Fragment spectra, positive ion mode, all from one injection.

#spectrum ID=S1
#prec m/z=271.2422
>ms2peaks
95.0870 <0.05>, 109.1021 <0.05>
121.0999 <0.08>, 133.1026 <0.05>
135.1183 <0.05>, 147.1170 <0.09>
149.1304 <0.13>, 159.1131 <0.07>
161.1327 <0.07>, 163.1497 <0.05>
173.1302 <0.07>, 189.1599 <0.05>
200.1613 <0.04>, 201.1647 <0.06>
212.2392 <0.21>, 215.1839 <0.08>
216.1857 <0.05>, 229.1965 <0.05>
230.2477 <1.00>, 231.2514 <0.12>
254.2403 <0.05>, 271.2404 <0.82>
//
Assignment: Composition C20H31+; not identified further. This scan alone may not settle the call. Some main peaks are unassigned, so the spectrum may be mixed. RT 6.0 min.

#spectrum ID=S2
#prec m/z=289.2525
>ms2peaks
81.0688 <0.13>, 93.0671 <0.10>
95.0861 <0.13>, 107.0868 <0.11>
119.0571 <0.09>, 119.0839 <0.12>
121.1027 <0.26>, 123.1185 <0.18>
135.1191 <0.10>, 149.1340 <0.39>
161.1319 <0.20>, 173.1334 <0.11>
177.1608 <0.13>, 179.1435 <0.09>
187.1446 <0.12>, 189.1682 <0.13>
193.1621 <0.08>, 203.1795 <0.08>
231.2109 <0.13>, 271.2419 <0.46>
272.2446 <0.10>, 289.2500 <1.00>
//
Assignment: Losses from the precursor: H2O to 271.2419. Composition C20H33O+; not identified further. This scan alone may not settle the call. RT 6.0 min.

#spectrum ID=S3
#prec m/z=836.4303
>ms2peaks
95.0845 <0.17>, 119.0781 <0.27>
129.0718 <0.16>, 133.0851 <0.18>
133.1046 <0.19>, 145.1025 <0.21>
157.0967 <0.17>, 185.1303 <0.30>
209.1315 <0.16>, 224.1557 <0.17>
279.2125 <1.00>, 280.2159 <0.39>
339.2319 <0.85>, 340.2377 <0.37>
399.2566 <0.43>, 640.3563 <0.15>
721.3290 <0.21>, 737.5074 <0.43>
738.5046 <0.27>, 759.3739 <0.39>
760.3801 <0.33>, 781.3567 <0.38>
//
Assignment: Tentative composition C39H66NO18+. This ion alone may not settle the call. RT 6.0 min.

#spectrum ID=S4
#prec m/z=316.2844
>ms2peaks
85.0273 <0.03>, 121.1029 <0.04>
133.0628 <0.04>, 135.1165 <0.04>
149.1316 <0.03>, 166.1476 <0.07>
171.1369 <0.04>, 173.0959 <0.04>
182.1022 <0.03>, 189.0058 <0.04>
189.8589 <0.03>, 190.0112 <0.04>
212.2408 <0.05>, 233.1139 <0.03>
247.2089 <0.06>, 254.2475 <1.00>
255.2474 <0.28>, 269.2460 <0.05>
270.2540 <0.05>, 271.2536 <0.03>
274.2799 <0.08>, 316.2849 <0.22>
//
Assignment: Composition C18H38NO3+; not identified further. This scan alone may not settle the call. Estimated probability 0.94. RT 6.0 min.

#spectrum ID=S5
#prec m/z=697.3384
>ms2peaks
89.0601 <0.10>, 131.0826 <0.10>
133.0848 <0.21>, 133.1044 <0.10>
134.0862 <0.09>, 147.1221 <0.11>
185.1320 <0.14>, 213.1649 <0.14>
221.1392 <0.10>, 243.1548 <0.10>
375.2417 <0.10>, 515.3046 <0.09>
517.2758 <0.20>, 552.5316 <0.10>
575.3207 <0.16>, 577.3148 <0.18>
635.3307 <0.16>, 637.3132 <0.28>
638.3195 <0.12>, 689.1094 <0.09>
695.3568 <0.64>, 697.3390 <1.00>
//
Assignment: Losses from the precursor: C2H4O2 to 637.3132, C6H12O6 to 517.2758. Tentative composition C33H54NaO14+. This scan alone may not settle the call. RT 6.0 min.

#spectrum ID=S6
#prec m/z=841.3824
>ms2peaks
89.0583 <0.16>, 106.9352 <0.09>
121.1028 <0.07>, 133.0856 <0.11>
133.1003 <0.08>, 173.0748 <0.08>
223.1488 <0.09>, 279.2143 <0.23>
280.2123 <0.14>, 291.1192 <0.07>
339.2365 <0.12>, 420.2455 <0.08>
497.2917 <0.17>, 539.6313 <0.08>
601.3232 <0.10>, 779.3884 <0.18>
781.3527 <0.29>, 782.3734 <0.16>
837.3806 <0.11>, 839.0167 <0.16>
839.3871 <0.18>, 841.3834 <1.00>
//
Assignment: Tentative composition C41H54N8NaO10+. This scan alone may not settle the call. Estimated probability 0.71. RT 6.0 min.

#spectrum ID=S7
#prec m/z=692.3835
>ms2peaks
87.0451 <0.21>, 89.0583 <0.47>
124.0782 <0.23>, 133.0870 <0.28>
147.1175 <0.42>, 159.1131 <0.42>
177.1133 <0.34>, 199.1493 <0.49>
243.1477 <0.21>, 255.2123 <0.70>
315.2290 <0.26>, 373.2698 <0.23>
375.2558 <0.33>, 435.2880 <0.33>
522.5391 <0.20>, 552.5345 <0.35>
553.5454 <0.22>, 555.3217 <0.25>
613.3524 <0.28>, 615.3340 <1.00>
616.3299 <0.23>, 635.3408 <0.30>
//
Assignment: Tentative composition C33H58NO14+. This scan alone may not settle the call. RT 6.0 min.

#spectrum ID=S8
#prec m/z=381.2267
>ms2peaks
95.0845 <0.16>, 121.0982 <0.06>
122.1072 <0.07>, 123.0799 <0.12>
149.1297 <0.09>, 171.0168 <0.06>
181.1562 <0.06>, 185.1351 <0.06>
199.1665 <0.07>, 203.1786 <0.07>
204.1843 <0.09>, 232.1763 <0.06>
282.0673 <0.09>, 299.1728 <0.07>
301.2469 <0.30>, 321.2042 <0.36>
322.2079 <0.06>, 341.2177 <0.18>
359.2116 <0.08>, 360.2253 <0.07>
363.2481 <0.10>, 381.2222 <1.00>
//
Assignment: Losses from the precursor: C2H4O2 to 321.2042. Tentative composition C19H34NaO6+. This scan alone may not settle the call. RT 6.1 min.

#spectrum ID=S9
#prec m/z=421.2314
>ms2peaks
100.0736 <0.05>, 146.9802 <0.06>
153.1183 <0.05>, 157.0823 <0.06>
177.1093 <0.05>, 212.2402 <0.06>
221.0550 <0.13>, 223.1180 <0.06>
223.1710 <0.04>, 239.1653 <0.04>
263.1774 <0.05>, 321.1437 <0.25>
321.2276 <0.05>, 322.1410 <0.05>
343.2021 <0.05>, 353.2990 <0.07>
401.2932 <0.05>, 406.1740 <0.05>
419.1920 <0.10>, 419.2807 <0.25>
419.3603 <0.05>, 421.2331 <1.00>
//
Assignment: Tentative composition C18H39NaO7P+. RT 6.1 min.

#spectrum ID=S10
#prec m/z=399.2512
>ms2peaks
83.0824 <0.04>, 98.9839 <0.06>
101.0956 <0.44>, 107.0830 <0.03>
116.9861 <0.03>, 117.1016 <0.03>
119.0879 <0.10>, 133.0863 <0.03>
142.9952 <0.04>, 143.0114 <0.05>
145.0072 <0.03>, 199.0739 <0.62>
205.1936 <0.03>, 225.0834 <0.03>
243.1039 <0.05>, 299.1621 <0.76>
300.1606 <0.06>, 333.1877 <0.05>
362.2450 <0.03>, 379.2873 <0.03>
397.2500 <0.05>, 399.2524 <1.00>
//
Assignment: [M+H]+ of C18H39O7P, probably Tri(butoxyethyl)phosphate, CCCCOCCOP(=O)(OCCOCCCC)OCCOCCCC. Estimated probability 0.87. RT 6.1 min.
Ranked candidates for C18H39O7P [M+H]+: Tri(butoxyethyl)phosphate, CCCCOCCOP(=O)(OCCOCCCC)OCCOCCCC: 0.87; tris[2-(2-methylpropoxy)ethyl] phosphate, CC(C)COCCOP(=O)(OCCOCC(C)C)OCCOCC(C)C: 0.03; other: 0.10

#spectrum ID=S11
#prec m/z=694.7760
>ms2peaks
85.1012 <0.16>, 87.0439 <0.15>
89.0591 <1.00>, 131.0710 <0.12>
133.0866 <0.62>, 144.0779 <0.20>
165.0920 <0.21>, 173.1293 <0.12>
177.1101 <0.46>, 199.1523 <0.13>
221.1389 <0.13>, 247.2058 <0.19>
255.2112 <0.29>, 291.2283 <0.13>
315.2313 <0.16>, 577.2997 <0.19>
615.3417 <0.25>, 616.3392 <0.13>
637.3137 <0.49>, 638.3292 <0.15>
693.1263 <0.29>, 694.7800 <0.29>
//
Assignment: Small ions: 89.0591 C4H9O2+, 87.0439 C4H7O2+, 85.1012 C6H13+. Commonly read as 89.0591 (polyethylene glycol unit), though other structures fit. RT 6.1 min.

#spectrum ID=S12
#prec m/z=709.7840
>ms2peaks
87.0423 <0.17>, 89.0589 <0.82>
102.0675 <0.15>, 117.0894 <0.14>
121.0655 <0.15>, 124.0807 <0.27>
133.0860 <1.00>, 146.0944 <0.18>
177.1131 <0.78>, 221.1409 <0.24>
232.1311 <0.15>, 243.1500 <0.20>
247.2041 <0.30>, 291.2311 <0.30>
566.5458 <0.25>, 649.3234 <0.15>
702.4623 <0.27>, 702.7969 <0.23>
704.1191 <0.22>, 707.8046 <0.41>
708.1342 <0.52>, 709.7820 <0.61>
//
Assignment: Small ions: 121.0655 C8H9O+, 89.0589 C4H9O2+. Commonly read as 89.0589 (polyethylene glycol unit), though other structures fit. RT 6.1 min.

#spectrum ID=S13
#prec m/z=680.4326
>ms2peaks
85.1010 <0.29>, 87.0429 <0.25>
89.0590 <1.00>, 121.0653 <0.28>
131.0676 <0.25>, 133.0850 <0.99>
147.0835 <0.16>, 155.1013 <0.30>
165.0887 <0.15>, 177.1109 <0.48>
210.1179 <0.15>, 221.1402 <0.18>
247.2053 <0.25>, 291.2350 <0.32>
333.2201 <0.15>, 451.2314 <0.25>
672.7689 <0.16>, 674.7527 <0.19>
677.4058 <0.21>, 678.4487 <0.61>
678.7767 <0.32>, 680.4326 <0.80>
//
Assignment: Small ions: 121.0653 C8H9O+, 89.0590 C4H9O2+, 85.1010 C6H13+. Commonly read as 89.0590 (polyethylene glycol unit), though other structures fit. RT 6.1 min.

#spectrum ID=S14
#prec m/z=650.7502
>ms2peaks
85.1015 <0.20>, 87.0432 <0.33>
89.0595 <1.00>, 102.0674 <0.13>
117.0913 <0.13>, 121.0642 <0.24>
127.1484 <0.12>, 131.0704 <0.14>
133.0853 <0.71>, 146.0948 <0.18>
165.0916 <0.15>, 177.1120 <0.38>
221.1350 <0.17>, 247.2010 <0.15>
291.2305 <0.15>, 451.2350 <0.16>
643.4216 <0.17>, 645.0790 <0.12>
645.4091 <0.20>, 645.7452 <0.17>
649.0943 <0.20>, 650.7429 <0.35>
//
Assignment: Small ions: 89.0595 C4H9O2+, 87.0432 C4H7O2+, 85.1015 C6H13+. Commonly read as 89.0595 (polyethylene glycol unit), though other structures fit. RT 6.1 min.

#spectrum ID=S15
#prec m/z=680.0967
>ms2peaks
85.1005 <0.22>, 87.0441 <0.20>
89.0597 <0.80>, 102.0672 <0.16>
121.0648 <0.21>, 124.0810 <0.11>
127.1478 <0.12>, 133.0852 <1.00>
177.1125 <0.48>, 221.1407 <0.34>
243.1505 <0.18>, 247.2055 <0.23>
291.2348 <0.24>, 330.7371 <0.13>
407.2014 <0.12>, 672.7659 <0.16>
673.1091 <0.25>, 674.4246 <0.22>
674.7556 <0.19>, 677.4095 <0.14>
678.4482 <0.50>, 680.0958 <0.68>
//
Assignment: Small ions: 89.0597 C4H9O2+, 87.0441 C4H7O2+, 85.1005 C6H13+. Commonly read as 89.0597 (polyethylene glycol unit), though other structures fit. RT 6.1 min.

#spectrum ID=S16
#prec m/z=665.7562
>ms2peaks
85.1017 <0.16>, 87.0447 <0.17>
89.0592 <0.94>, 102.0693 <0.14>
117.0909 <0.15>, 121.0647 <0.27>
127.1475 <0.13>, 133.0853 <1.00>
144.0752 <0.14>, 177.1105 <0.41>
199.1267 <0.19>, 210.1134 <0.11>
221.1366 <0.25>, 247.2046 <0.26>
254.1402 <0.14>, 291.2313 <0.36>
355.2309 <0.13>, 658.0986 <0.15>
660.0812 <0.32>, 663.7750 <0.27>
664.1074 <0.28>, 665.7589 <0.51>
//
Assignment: Small ions: 89.0592 C4H9O2+, 87.0447 C4H7O2+, 85.1017 C6H13+. Commonly read as 89.0592 (polyethylene glycol unit), though other structures fit. RT 6.1 min.

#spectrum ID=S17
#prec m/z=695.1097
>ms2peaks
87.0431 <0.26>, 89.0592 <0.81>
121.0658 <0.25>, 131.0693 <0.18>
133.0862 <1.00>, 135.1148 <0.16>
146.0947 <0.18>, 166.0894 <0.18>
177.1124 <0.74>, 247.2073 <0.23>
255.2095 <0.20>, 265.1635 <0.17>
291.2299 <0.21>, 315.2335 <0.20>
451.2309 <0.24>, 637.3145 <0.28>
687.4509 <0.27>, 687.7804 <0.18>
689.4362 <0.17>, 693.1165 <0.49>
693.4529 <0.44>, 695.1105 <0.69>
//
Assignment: Small ions: 89.0592 C4H9O2+, 87.0431 C4H7O2+. Commonly read as 89.0592 (polyethylene glycol unit), though other structures fit. RT 6.1 min.

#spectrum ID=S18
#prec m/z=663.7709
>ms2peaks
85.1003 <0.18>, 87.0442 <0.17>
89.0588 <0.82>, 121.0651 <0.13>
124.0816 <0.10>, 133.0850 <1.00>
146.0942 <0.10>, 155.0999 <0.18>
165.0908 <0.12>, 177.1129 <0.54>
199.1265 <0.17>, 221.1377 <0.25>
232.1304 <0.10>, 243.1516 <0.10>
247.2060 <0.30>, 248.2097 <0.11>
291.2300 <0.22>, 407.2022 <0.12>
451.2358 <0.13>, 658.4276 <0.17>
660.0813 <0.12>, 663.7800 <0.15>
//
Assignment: Small ions: 89.0588 C4H9O2+, 87.0442 C4H7O2+, 85.1003 C6H13+. Commonly read as 89.0588 (polyethylene glycol unit), though other structures fit. RT 6.1 min.

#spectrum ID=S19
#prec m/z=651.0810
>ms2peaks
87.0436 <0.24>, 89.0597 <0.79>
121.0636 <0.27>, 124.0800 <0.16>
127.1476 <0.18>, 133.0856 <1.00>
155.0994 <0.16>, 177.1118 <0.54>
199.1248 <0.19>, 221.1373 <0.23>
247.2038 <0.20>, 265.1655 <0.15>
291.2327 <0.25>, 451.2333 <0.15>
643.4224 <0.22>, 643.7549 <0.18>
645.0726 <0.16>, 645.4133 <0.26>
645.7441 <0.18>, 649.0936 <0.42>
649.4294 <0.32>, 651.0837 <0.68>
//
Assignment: Small ions: 127.1476 C9H19+, 89.0597 C4H9O2+, 87.0436 C4H7O2+. Commonly read as 89.0597 (polyethylene glycol unit), though other structures fit. RT 6.1 min.

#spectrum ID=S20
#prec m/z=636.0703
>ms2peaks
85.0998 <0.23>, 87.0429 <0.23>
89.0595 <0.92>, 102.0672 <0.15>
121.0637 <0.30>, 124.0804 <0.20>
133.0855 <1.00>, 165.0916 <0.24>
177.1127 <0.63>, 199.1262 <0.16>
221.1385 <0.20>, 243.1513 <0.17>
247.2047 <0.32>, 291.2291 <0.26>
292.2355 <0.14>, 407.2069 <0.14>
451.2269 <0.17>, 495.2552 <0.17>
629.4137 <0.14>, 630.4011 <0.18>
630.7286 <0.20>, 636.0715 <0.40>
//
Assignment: Small ions: 165.0916 C10H13O2+, 89.0595 C4H9O2+, 87.0429 C4H7O2+. Commonly read as 89.0595 (polyethylene glycol unit), though other structures fit. RT 6.1 min.

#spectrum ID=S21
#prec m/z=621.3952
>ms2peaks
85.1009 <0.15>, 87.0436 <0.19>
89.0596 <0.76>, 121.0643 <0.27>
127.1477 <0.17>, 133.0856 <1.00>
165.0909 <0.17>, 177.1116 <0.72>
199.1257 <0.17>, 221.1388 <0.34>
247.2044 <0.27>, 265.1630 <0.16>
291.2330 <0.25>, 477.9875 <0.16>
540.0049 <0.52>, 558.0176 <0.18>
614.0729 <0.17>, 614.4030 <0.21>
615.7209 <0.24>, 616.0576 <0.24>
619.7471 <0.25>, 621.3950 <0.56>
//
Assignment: Small ions: 127.1477 C9H19+, 89.0596 C4H9O2+, 87.0436 C4H7O2+. Commonly read as 89.0596 (polyethylene glycol unit), though other structures fit. RT 6.1 min.

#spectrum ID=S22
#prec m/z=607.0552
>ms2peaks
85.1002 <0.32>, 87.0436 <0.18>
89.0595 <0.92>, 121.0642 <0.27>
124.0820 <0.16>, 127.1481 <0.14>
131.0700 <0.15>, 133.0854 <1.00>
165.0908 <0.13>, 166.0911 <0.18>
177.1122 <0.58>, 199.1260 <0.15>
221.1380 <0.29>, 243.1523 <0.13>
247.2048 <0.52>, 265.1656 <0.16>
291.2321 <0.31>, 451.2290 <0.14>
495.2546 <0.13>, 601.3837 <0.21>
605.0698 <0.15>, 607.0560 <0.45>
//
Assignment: Small ions: 89.0595 C4H9O2+, 87.0436 C4H7O2+, 85.1002 C6H13+. Commonly read as 89.0595 (polyethylene glycol unit), though other structures fit. RT 6.1 min.

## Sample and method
Organism or sample type: Homo sapiens
MS platform: maXis
Study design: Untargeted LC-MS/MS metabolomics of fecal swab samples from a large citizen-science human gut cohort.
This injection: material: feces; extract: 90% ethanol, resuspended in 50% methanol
Data set: AmericanGut3K dataset
Repository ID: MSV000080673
